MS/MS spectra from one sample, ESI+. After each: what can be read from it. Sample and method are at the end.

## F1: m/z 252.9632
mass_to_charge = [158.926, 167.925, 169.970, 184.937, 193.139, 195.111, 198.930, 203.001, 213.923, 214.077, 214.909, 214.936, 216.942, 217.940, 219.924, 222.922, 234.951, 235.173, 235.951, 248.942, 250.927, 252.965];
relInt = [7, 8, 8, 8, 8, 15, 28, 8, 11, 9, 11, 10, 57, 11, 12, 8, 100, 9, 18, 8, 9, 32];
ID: Likely inorganic or metal-containing ion. A better scan would help confirm this. Confidence 0.57. Retention time: 35 s.

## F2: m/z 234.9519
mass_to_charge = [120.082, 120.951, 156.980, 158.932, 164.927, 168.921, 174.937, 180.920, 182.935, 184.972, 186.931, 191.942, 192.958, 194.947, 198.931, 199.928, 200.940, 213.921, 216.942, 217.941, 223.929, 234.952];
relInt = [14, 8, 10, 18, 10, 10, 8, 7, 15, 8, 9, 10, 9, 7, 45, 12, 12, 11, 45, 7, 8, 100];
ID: Neutral losses: H2O to 216.942, 2 H2O to 198.931, 3 H2O to 180.920. Formula: undetermined. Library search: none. Retention time: 64 s.

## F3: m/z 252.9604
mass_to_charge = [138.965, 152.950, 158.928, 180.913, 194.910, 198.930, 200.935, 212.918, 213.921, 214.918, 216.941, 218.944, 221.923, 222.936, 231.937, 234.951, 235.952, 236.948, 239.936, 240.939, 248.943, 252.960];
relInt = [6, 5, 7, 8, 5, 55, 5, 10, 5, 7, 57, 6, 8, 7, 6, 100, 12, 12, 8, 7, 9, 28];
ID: Likely inorganic or metal-containing ion. Confidence 0.80. Retention time: 66 s.

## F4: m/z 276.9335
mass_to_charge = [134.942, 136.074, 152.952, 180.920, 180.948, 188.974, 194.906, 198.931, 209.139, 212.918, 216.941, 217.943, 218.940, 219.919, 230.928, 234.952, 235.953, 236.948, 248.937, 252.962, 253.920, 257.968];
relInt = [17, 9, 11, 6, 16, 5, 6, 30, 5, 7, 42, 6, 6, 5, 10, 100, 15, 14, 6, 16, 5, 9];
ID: Likely inorganic or metal-containing ion. Confidence 0.80. Retention time: 72 s.

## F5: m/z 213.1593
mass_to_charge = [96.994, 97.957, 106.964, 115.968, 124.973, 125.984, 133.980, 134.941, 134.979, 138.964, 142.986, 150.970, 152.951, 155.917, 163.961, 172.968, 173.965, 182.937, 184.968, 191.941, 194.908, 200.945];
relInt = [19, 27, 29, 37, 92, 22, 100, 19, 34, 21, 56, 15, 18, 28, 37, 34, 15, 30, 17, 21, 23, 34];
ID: Likely inorganic or metal-containing ion. Confidence 0.80. Retention time: 81 s.

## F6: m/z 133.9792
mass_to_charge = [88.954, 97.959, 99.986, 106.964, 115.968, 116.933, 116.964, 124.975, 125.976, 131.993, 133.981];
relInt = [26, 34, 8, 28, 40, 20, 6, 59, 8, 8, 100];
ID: Likely inorganic or metal-containing ion. Confidence 0.80. Retention time: 84 s.

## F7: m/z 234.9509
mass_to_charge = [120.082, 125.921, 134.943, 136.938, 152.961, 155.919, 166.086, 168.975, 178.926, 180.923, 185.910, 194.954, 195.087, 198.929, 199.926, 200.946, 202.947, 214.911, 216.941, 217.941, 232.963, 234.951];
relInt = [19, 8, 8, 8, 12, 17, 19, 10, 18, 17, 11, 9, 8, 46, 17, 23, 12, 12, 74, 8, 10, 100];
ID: Neutral losses: H2O to 216.941, 2 H2O to 198.929. Formula: undetermined. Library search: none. Retention time: 95 s.

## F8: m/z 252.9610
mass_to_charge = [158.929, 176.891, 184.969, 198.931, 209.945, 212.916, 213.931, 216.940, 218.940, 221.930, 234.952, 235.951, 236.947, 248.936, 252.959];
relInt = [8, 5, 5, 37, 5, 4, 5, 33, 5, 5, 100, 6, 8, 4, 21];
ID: Likely inorganic or metal-containing ion. Confidence 0.80. Retention time: 97 s.

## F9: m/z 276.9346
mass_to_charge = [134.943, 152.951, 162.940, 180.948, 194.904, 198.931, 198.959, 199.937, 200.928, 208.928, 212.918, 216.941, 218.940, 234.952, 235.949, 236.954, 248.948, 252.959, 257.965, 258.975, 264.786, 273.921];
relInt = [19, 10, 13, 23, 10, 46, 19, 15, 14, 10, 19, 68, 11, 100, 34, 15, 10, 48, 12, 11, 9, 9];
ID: Likely inorganic or metal-containing ion. Confidence 0.80. Retention time: 109 s.

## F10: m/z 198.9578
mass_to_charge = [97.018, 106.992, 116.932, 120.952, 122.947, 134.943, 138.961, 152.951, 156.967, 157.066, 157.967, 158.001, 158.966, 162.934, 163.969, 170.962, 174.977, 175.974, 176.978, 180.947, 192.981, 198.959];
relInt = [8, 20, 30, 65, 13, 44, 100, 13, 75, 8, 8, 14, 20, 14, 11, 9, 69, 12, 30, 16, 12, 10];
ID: Likely inorganic or metal-containing ion. Confidence 0.80. Retention time: 110 s.

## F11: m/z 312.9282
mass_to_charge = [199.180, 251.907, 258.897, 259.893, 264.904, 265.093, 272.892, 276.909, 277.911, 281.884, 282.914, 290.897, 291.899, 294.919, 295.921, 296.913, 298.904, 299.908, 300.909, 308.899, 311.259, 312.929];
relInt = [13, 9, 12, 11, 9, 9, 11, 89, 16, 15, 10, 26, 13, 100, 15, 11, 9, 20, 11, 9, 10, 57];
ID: Neutral losses: H2O to 294.919, CH5N to 281.884, 2 H2O to 276.909, 3 H2O to 258.897. Formula: undetermined. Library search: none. Retention time: 112 s.

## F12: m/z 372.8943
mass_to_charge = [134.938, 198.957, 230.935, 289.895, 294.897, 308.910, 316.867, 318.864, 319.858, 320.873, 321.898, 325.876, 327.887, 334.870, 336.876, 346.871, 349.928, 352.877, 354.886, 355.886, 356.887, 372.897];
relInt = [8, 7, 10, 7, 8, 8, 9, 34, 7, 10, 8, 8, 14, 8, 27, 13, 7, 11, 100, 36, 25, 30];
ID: Neutral losses: H2O to 354.886, 2 H2O to 336.876, 3 H2O to 318.864. Formula: undetermined. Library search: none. Retention time: 118 s.

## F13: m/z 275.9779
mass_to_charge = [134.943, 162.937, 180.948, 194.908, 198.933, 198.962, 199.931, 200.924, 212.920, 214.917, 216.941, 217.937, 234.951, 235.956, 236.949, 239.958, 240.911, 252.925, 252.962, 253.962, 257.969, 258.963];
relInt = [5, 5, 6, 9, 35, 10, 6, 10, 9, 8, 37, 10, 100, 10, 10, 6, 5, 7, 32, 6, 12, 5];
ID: Likely inorganic or metal-containing ion. Confidence 0.80. Retention time: 134 s.

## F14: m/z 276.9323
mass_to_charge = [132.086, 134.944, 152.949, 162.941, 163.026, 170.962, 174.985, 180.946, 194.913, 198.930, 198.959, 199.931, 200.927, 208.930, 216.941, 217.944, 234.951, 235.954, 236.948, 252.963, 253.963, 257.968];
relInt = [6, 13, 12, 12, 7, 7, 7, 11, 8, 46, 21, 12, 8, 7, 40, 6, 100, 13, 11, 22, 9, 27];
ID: Likely inorganic or metal-containing ion. Confidence 0.80. Retention time: 141 s.

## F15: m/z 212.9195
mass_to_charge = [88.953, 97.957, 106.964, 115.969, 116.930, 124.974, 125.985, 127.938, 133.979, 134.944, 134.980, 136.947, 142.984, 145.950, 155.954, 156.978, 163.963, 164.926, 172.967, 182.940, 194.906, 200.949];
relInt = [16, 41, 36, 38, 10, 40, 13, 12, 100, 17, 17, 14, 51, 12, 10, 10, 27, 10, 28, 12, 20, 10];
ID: Likely inorganic or metal-containing ion. Confidence 0.80. Retention time: 142 s.

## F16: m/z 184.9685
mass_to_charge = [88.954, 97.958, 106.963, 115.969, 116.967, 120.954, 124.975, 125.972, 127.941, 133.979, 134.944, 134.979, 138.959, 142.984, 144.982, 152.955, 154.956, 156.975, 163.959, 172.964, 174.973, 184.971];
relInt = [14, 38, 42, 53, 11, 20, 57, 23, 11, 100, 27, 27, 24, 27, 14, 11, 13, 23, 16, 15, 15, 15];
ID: Likely inorganic or metal-containing ion. Confidence 0.80. Retention time: 144 s.

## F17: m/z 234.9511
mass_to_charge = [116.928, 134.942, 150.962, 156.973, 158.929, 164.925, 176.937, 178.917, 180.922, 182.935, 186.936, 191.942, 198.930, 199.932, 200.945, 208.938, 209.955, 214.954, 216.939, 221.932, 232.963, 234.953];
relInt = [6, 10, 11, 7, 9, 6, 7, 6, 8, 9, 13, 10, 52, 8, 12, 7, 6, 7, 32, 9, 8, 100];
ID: Neutral losses: H2O to 216.939, 2 H2O to 198.930. Formula: undetermined. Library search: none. Retention time: 159 s.

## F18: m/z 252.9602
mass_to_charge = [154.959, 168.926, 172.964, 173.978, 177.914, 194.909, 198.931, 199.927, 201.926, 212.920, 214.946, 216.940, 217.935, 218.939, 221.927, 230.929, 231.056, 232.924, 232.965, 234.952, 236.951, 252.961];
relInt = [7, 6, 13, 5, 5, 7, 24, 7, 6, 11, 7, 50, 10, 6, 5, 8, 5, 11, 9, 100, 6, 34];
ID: Likely inorganic or metal-containing ion. A better scan would help confirm this. Confidence 0.73. Retention time: 161 s.

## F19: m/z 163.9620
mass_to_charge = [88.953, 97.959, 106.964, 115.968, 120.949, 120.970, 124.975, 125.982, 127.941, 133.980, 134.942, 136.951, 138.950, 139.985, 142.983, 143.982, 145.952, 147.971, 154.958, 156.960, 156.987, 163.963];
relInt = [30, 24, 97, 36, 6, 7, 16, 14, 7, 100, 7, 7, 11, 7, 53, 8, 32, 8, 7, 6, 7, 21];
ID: Likely inorganic or metal-containing ion. Confidence 0.80. Retention time: 163 s.

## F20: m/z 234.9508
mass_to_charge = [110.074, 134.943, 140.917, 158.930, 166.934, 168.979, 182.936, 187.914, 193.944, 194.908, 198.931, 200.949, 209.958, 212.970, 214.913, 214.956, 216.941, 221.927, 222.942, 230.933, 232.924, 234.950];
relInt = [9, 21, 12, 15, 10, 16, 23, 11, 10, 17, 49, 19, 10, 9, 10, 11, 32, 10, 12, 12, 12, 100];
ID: Neutral losses: H2O to 216.941, 2 H2O to 198.931. Formula: undetermined. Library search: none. Retention time: 192 s.

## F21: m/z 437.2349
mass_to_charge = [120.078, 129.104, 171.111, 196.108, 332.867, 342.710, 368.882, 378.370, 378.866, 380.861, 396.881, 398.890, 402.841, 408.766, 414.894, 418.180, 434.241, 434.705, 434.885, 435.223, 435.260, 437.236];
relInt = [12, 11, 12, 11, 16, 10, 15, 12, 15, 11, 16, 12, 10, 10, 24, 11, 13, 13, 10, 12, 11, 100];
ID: Ion formula probably C18H38NaO10+. Another ion of the same compound would help confirm this. Much of the strong signal is not assigned to this ion. Retention time: 196 s.

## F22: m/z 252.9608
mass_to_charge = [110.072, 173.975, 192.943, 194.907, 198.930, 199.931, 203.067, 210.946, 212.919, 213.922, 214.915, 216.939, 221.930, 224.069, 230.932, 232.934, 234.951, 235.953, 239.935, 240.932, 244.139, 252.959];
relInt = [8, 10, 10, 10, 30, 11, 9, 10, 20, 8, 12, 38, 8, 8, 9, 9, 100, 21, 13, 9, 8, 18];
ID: Neutral losses: H2O to 234.951, 2 H2O to 216.939, 3 H2O to 198.930. Formula: undetermined. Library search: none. Retention time: 198 s.

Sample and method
Acquired on: maXis
Sample metadata: clinical group: chronic periodontitis; time: day 14 (visit 2); method: C18 reversed-phase UPLC, maXis Q-TOF, positive ESI
Title: Periodontitis
Repository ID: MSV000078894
